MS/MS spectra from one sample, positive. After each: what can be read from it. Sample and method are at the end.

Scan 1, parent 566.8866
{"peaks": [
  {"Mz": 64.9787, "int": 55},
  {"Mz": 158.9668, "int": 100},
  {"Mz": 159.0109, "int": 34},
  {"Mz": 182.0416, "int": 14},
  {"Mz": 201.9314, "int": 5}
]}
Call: Reads as inorganic or metal-containing ion. Elutes at 17.2 min.

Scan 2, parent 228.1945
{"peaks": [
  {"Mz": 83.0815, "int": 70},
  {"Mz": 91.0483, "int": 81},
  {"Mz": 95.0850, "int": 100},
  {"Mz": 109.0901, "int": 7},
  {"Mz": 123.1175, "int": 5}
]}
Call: Ion formula probably C13H26NO2+. Much of the strong signal is not assigned to this ion. Elutes at 17.8 min.

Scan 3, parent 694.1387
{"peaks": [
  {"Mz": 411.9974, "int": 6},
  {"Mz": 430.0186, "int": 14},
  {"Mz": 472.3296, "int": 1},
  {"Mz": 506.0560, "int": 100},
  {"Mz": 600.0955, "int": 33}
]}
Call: Formula candidates: C33H28NO16+ (score 0.69, explains 95%). The first would be C33H24O16 as [M+NH4]+. If C33H28NO16+: peaks explained: 600.0955 C27H22NO15+, 506.0560 C21H16NO14+, 411.9974 C11H10NO16+. Elutes at 18.0 min.

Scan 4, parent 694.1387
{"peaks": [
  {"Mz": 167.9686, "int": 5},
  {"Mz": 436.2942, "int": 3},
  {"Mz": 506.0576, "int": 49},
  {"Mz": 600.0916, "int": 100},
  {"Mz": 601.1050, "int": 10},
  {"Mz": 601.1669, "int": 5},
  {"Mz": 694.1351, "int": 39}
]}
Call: Ion formula probably C36H31N3O6P3+. This scan alone may not settle the call. Elutes at 18.7 min.

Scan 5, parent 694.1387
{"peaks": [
  {"Mz": 274.0200, "int": 11},
  {"Mz": 294.0055, "int": 15},
  {"Mz": 506.0484, "int": 100},
  {"Mz": 506.1781, "int": 4},
  {"Mz": 507.0748, "int": 3},
  {"Mz": 600.0981, "int": 53, "annotation": "C30H25N3O5P3+ (C6H6O lost)"}
]}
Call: Tentatively c1ccc(OP2(Oc3ccccc3)=NP(Oc3ccccc3)(Oc3ccccc3)=NP(Oc3ccccc3)(Oc3ccccc3)=N2)cc1 (C36H30N3O6P3, [M+H]+). Elutes at 18.9 min.
Ranked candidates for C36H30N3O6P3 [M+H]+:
  c1ccc(OP2(Oc3ccccc3)=NP(Oc3ccccc3)(Oc3ccccc3)=NP(Oc3ccccc3)(Oc3ccccc3)=N2)cc1: 60%
  other: 40%

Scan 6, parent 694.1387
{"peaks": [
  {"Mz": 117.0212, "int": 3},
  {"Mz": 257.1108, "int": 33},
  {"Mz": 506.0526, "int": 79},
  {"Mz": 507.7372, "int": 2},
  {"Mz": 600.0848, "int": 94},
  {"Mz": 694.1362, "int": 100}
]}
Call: Ion formula probably C36H31N3O6P3+. This scan alone may not settle the call. Elutes at 19.0 min.

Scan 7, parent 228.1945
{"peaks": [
  {"Mz": 67.0548, "int": 100, "annotation": "C5H7+"},
  {"Mz": 95.0809, "int": 22},
  {"Mz": 97.1026, "int": 45},
  {"Mz": 175.1466, "int": 16, "annotation": "C13H19+ (2 H2O + NH3 lost)"}
]}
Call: Ion formula probably C13H26NO2+. This scan alone may not settle the call. Elutes at 19.3 min.

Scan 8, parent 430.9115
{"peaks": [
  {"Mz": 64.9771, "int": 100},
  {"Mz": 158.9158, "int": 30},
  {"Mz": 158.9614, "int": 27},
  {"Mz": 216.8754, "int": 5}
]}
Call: Reads as inorganic or metal-containing ion. Elutes at 19.5 min.

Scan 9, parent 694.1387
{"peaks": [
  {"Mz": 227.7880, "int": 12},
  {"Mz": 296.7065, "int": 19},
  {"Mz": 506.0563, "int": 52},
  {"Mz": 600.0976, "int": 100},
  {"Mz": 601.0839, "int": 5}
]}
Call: Formula candidates: C33H28NO16+ (score 0.55, explains 71%). The first would be C33H24O16 as [M+NH4]+. If C33H28NO16+: main product ions: 600.0976 C27H22NO15+, 506.0563 C21H16NO14+. Elutes at 20.3 min.

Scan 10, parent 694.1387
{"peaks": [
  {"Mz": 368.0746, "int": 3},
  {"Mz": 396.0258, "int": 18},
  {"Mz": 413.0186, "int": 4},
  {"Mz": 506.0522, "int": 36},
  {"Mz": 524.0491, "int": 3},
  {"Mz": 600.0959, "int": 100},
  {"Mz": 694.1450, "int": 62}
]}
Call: Formula candidates: C33H28NO16+ (score 0.65, explains 93%). If C33H28NO16+: fragments: 600.0959 C27H22NO15+, 506.0522 C21H16NO14+. Elutes at 21.0 min.

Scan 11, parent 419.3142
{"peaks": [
  {"Mz": 57.0689, "int": 61, "annotation": "C4H9+"},
  {"Mz": 71.0857, "int": 66, "annotation": "C5H11+"},
  {"Mz": 85.0951, "int": 43},
  {"Mz": 149.0228, "int": 100, "annotation": "C8H5O3+"}
]}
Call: Ion C26H43O4+, likely [M+H]+ of C26H42O4; structure open. Likely class: Benzene and substituted derivatives. Elutes at 21.4 min.
Ranked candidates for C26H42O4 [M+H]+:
  Diisononyl phthalate, CC(C)CCCCCCOC(=O)c1ccccc1C(=O)OCCCCCCC(C)C: 27%
  Maxacalcitol, C=C1C(=CC=C2CCCC3(C)C2CCC3C(C)OCCC(C)(C)O)CC(O)CC1O: 6%
  Octyl decyl phthalate, CCCCCCCCCCOC(=O)c1ccccc1C(=O)OCCCCCCCC: 5%
  CC(C)CCCCCCCCOC(=O)c1ccccc1C(=O)OCCCCC(C)C: 5%
  Dinonyl phthalate, CCCCCCCCCOC(=O)c1ccccc1C(=O)OCCCCCCCCC: 4%
  other: 53%

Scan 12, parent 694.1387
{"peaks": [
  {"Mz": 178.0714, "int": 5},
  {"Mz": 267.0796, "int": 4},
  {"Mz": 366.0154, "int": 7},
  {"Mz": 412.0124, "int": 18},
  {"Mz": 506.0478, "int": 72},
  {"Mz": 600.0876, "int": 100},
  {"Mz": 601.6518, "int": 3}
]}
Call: Formula candidates: C33H28NO16+ (score 0.64, explains 87%). The first would be C33H24O16 as [M+NH4]+. Elutes at 21.5 min.

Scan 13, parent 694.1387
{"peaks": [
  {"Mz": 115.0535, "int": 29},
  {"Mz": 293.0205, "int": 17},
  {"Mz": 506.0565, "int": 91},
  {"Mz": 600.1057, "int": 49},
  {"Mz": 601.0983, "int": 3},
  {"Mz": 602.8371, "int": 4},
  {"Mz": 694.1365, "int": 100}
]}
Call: Formula candidates: C33H28NO16+ (score 0.73, explains 87%). If C33H28NO16+: assigned ions: 506.0565 C21H16NO14+, 115.0535 C9H7+. Elutes at 21.8 min.

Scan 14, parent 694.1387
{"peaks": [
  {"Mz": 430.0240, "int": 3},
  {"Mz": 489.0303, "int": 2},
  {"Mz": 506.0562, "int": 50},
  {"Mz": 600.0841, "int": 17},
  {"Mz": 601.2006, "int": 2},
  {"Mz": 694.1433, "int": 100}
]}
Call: Formula candidates: C33H28NO16+ (score 0.57, explains 91%). If C33H28NO16+: fragments: 506.0562 C21H16NO14+, 430.0240 C15H12NO14+. Elutes at 22.5 min.

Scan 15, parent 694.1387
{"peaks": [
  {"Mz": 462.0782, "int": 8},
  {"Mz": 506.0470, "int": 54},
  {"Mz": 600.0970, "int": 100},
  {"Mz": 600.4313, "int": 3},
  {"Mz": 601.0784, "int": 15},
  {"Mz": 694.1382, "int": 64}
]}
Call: Formula candidates: C33H28NO16+ (score 0.67, explains 93%). If C33H28NO16+: fragments: 601.0784 C27H21O16+, 600.0970 C27H22NO15+, 462.0782 C24H16NO9+. Elutes at 22.7 min.

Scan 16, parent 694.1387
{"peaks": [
  {"Mz": 214.0365, "int": 5, "annotation": "C7H9N3O3P+"},
  {"Mz": 506.0679, "int": 31},
  {"Mz": 600.0974, "int": 100, "annotation": "C30H25N3O5P3+ (C6H6O lost)"},
  {"Mz": 694.1385, "int": 58, "annotation": "C36H31N3O6P3+ precursor"}
]}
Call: Ion formula probably C36H31N3O6P3+. This scan alone may not settle the call. Elutes at 23.2 min.
Ranked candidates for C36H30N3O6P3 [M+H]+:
  c1ccc(OP2(Oc3ccccc3)=NP(Oc3ccccc3)(Oc3ccccc3)=NP(Oc3ccccc3)(Oc3ccccc3)=N2)cc1: 29%
  other: 71%

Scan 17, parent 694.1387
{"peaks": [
  {"Mz": 291.9886, "int": 32},
  {"Mz": 506.0522, "int": 44},
  {"Mz": 600.1039, "int": 100, "annotation": "C35H25NO3P3+ (CH6N2O3 lost)"}
]}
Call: Ion C36H31N3O6P3+, likely [M+H]+ of C36H30N3O6P3; structure open. Elutes at 23.4 min.
Ranked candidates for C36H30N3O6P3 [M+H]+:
  c1ccc(OP2(Oc3ccccc3)=NP(Oc3ccccc3)(Oc3ccccc3)=NP(Oc3ccccc3)(Oc3ccccc3)=N2)cc1: 47%
  other: 53%

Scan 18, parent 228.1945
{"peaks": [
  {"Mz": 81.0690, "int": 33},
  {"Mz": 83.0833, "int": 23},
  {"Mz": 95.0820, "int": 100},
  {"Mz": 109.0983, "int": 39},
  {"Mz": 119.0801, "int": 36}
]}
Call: Ion formula probably C13H26NO2+. This scan alone may not settle the call. Much of the strong signal is not assigned to this ion. Elutes at 23.5 min.

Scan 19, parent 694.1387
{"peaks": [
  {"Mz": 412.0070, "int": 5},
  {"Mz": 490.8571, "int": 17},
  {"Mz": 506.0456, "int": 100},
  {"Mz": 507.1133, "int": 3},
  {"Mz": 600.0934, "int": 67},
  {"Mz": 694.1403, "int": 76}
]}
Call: Formula candidates: C33H28NO16+ (score 0.65, explains 84%). Elutes at 25.6 min.

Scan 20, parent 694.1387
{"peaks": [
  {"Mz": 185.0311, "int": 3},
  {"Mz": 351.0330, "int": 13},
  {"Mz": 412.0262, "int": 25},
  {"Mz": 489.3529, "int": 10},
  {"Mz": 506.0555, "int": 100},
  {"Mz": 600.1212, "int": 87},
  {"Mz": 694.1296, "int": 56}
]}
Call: Formula candidates: C33H28NO16+ (score 0.72, explains 90%). If C33H28NO16+: assigned ions: 506.0555 C21H16NO14+, 412.0262 C19H10NO10+, 351.0330 C15H11O10+. Elutes at 26.3 min.

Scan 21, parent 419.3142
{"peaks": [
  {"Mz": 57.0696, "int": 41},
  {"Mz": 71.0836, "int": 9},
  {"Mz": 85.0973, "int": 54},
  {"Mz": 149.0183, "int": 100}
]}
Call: The ion is C26H43O4+. This scan alone may not settle the call. Much of the strong signal is not assigned to this ion. Elutes at 26.9 min.

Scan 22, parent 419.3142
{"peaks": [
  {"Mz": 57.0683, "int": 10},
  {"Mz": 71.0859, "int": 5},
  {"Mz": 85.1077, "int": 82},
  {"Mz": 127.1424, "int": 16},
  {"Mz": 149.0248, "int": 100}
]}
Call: Ion C26H43O4+, likely [M+H]+ of C26H42O4; structure open. Elutes at 27.8 min.

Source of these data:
Acquired on: 6530A Q-TOF LC/MS
Preparation in this study: Standards analysed by LC-MS/MS on an Agilent 6530A Q-TOF with collision energies of 10, 20 and 30 eV.
Study design: MS2 spectra of purified schizokinen and its analogues (schizokinen, schizokinen A, N-deoxy-schizokinen, N-deoxy-schizokinen A) were acquired at three collision energies for molecular networking. The runs are standards named by precursor m/z.
Run type: standard
Material: schizokinen (precursor m/z 421)
Data set: Schizokinen and its analogues - MS2 - molecular networking
